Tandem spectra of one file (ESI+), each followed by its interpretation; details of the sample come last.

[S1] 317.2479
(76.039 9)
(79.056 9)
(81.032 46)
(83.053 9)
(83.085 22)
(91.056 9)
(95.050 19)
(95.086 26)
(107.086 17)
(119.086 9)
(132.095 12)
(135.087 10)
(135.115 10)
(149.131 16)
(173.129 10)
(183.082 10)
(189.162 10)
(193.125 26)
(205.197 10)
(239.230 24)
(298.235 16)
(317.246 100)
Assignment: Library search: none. No confident formula. Low-mass fragments fit 107.086 C8H11+, 95.086 C7H11+, 76.039 C2H6NO2+. Retention time: 5.6 min.

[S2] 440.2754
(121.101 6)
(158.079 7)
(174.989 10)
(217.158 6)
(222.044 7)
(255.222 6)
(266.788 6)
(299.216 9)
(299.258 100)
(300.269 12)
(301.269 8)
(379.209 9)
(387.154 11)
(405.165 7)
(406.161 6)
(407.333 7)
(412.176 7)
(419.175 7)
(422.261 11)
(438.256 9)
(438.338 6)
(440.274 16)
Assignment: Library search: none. Tentative formulas, best first: C22H38N3O6+ (score 0.26, explains 33%). Low-mass fragments fit 121.101 C9H13+. Retention time: 5.5 min.

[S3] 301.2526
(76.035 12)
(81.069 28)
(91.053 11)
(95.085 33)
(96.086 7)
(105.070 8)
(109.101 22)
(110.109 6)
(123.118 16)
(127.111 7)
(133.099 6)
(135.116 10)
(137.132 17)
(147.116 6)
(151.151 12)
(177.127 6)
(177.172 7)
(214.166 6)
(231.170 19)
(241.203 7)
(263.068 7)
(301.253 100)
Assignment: Ion formula probably C21H33O+. Retention time: 5.4 min.

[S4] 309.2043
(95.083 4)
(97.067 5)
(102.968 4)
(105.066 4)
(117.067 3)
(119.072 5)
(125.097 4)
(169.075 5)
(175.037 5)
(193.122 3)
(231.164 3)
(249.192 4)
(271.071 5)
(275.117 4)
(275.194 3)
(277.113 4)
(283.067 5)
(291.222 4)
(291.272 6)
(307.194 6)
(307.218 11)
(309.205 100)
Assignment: Ion formula probably C16H30NaO4+. This scan alone may not settle the call. Retention time: 5.2 min.

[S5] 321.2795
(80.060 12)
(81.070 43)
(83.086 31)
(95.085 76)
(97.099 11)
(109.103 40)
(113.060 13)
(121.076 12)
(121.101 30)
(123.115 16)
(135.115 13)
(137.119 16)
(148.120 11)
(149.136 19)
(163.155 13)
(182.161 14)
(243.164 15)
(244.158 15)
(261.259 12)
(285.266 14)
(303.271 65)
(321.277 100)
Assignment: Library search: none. No confident formula. Precursor loses C2H4O2 to 261.259. Low-mass fragments fit 121.101 C9H13+, 121.076 C7H9N2+, 113.060 C6H9O2+, 95.085 C7H11+, 81.070 C6H9+. Retention time: 5.3 min.

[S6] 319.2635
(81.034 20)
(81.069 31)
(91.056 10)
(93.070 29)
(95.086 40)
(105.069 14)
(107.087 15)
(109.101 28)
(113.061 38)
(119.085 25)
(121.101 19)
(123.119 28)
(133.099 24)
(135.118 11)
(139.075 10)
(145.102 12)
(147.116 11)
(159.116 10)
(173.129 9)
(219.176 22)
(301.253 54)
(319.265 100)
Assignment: Composition C21H35O2+; not identified further. Retention time: 5.4 min.

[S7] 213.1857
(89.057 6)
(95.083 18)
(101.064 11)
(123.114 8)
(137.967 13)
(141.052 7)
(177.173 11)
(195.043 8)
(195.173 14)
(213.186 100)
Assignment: Composition C13H25O2+; not identified further. This scan alone may not settle the call. Retention time: 5.7 min.

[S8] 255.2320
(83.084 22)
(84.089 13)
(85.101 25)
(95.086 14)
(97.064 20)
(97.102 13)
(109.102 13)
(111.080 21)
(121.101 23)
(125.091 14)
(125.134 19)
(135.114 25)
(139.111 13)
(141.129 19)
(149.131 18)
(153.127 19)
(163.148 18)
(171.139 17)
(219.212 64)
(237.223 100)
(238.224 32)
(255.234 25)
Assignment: Composition C16H31O2+; not identified further. This scan alone may not settle the call. Retention time: 5.8 min.

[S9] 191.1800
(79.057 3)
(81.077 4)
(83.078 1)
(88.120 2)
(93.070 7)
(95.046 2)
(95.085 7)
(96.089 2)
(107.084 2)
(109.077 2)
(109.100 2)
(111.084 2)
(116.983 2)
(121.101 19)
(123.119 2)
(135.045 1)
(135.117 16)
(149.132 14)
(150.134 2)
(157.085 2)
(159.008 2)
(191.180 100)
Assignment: Composition C14H23+; not identified further. This scan alone may not settle the call. Estimated probability 0.98. Retention time: 5.3 min.
Peak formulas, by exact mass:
191.180 C14H23+ (precursor)
149.132 C11H17+ loss of C3H6
135.117 C10H15+ loss of C4H8
121.101 C9H13+ loss of C5H10
95.085 C7H11+ loss of C7H12
93.070 C7H9+ loss of C7H14

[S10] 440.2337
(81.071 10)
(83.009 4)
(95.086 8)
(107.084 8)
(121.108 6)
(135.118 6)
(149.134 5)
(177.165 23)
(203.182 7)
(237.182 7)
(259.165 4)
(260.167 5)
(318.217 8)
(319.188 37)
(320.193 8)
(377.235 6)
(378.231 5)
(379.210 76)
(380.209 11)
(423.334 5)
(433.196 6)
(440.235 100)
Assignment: Ion formula probably C21H36NaO8+. The selected precursor is its M+1 isotope peak. Estimated probability 0.77. Retention time: 5.7 min.

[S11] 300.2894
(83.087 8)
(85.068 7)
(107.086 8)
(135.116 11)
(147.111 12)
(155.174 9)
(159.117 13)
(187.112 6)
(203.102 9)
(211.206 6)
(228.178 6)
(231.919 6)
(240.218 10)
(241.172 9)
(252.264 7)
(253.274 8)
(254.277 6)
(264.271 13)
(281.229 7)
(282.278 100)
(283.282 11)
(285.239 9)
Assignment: Composition C18H38NO2+; not identified further. Retention time: 5.7 min.

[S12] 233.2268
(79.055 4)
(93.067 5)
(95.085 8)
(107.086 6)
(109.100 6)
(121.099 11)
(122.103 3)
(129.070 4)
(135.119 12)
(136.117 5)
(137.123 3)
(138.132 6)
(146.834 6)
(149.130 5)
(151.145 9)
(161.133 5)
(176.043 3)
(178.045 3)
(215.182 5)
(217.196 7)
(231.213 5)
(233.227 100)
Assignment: Ion formula probably C17H29+. Retention time: 5.8 min.

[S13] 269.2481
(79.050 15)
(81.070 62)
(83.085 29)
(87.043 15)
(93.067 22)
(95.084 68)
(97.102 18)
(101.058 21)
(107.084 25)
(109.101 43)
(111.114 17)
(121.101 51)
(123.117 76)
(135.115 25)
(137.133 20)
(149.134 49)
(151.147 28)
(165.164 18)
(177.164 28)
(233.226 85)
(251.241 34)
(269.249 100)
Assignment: Composition C17H33O2+; not identified further. This scan alone may not settle the call. Estimated probability 0.98. Retention time: 5.8 min.
Peak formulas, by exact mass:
269.249 C17H33O2+ (precursor)
233.226 C17H29+ loss of 2 H2O
165.164 C12H21+ loss of C5H12O2
137.133 C10H17+ loss of C7H16O2
123.117 C9H15+ loss of C8H18O2
121.101 C9H13+ loss of C8H20O2
109.101 C8H13+ loss of C9H20O2
83.085 C6H11+ loss of C11H22O2
81.070 C6H9+ loss of C11H24O2

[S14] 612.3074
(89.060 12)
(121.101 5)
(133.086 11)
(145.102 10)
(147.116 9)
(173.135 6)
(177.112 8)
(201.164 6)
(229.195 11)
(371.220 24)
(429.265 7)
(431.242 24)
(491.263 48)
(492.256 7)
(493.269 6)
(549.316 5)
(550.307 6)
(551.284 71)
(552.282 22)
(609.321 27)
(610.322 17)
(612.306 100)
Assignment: Ion formula probably C29H48NaO12+. The selected precursor is its M+1 isotope peak. Estimated probability 0.84. Retention time: 6.0 min.

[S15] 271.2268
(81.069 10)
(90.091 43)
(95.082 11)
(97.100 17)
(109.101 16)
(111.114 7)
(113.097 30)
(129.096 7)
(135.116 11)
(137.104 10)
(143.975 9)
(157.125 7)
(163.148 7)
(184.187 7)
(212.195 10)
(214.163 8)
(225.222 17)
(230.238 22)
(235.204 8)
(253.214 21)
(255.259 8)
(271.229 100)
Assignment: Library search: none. No confident formula. Precursor loses CH2O2 to 225.222. Low-mass fragments fit 113.097 C7H13O+, 109.101 C8H13+. Retention time: 6.0 min.

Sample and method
Organism: Homo sapiens
Instrument: maXis impact HD
Preparation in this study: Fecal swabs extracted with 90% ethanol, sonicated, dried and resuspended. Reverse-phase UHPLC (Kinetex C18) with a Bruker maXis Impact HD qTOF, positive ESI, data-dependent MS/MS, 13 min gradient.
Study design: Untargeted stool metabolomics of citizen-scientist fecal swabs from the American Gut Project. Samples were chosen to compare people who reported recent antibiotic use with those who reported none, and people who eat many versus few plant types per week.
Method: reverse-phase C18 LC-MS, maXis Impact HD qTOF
Extract: 90% ethanol-water
Material: stool (fecal swab)
Project: American Gut Phase 1 - Metabolomics
